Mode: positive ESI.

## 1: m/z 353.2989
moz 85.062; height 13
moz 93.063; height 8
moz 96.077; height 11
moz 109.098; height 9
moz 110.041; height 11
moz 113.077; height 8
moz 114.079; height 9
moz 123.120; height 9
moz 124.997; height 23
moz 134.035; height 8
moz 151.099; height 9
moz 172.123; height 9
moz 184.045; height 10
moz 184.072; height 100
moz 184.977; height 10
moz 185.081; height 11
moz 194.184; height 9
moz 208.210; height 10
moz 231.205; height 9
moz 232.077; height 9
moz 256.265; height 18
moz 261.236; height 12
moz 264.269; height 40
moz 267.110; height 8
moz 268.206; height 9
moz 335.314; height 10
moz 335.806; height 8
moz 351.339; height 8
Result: Not annotated. Elutes at 8.0 min.

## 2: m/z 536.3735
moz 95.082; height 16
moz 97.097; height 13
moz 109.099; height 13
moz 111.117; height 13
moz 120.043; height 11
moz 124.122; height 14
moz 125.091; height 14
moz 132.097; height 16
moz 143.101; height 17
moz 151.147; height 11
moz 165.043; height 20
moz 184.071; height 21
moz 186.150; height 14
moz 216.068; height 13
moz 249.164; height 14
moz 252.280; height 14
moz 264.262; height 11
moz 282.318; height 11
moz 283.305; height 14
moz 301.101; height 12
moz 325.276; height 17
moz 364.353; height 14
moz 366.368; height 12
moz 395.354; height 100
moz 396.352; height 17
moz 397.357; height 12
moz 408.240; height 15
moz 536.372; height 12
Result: Ion formula C27H55NO7P+; adduct and structure open. A better scan would help confirm this. Elutes at 8.2 min.

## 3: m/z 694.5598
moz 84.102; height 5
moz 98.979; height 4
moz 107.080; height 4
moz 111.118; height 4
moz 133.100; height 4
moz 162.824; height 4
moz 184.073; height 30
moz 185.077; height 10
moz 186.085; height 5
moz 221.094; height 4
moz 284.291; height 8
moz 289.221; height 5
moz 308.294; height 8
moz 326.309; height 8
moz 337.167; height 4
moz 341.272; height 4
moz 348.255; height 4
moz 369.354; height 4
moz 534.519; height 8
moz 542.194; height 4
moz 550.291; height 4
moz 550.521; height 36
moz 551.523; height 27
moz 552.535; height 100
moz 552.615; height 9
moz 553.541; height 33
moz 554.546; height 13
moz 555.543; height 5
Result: Ion formula probably C37H78N2O7P+. The selected precursor is its M+1 isotope peak. Estimated probability 0.79. Elutes at 8.5 min.

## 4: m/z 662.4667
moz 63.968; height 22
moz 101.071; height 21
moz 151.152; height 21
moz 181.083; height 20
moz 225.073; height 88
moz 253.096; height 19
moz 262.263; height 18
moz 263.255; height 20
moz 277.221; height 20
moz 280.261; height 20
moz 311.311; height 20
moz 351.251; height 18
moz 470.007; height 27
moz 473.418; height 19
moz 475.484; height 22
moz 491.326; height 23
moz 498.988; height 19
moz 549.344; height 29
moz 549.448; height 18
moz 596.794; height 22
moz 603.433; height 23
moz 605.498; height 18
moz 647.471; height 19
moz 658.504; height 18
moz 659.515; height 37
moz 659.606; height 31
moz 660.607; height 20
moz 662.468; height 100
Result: Small ions: 101.071 C4H9N2O+. Elutes at 11.5 min.

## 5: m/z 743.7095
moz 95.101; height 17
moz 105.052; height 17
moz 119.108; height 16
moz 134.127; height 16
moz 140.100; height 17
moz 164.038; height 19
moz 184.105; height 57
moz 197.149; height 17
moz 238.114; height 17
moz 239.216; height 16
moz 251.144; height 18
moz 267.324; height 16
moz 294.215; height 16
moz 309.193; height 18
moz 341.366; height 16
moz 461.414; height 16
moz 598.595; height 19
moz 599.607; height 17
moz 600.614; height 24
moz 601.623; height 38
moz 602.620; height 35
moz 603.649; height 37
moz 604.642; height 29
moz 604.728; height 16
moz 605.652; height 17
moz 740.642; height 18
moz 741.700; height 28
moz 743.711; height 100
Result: Small ions: 134.127 C5H16N3O+. Elutes at 11.6 min.

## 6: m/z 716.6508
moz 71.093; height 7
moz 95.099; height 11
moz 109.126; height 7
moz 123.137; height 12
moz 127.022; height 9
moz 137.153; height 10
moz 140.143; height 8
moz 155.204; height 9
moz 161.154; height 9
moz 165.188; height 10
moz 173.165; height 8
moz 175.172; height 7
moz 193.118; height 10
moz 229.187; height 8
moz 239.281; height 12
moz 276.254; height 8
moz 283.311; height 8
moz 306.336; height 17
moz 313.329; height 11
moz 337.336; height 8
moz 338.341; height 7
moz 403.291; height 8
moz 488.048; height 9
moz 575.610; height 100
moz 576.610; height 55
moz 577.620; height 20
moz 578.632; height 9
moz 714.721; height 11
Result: Small ions: 161.154 C9H21O2+, 140.143 C9H18N+. Elutes at 12.2 min.

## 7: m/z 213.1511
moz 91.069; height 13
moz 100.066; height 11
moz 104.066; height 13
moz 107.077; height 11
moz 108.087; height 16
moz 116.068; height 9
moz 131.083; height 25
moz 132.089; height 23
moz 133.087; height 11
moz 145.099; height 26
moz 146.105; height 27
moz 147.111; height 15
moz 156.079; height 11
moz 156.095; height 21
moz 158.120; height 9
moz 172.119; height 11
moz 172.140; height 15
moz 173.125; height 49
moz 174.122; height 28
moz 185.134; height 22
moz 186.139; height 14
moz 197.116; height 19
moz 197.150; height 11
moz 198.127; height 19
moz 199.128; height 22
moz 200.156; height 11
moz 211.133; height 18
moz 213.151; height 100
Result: Precursor loses HCN to 186.139. Elutes at 13.2 min.

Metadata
Organism listed for the study: Homo sapiens
Instrument: maXis
Preparation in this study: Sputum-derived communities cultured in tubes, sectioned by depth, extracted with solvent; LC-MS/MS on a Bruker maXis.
Treatment: tobramycin
Material: sputum culture section
Title: 3D WinCF Tubes
Repository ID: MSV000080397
